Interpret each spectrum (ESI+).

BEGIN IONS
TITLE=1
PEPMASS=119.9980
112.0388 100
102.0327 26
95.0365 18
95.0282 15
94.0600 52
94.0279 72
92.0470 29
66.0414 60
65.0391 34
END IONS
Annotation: No confident formula. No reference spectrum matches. Elutes at 131 s.

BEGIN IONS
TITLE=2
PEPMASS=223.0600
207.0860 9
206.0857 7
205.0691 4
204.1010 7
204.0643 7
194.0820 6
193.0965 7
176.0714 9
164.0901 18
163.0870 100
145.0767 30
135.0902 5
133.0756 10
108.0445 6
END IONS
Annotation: No confident formula. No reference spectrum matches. Elutes at 131 s.

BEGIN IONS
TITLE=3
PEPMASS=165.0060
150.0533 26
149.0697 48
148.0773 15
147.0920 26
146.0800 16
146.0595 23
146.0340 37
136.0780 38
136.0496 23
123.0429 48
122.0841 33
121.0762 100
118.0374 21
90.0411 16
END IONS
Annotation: No confident formula. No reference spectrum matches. Elutes at 132 s.

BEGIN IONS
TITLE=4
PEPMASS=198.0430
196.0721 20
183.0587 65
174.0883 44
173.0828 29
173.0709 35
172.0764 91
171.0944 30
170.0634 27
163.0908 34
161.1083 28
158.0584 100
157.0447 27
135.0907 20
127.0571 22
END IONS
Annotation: No confident formula. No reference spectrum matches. Elutes at 132 s.

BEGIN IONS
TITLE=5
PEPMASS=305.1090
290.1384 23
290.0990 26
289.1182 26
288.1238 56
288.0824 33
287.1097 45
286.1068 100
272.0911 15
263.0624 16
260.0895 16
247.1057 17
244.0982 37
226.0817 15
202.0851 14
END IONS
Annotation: Precursor loses NH3 to 288.0824, C3H6 to 263.0624. No confident formula. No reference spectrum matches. Elutes at 137 s.

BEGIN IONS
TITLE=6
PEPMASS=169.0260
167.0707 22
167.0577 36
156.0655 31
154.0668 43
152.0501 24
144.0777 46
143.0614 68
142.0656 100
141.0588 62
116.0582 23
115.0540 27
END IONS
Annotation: No confident formula. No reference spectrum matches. Elutes at 139 s.

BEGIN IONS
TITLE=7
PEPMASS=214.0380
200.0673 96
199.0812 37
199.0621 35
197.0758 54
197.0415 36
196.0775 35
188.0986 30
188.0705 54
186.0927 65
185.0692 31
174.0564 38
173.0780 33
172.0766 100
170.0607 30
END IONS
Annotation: No confident formula. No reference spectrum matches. Elutes at 140 s.

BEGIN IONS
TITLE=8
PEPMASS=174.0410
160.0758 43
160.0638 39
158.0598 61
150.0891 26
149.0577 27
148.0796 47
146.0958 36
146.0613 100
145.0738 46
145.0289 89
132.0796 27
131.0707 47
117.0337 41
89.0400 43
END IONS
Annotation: No confident formula. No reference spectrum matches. Elutes at 142 s.

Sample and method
Source: Lecanicillium psalliotae
MS platform: Xevo TQ MS
Study design: Pure cultures of the hyperparasitic fungus Lecanicillium psalliotae were grown on different solid substrates (oats, brown rice, white rice, coffee) to compare their metabolite profiles. Runs include blanks and a pooled QC.
Sample metadata: medium: coffee; strain: H35
Study: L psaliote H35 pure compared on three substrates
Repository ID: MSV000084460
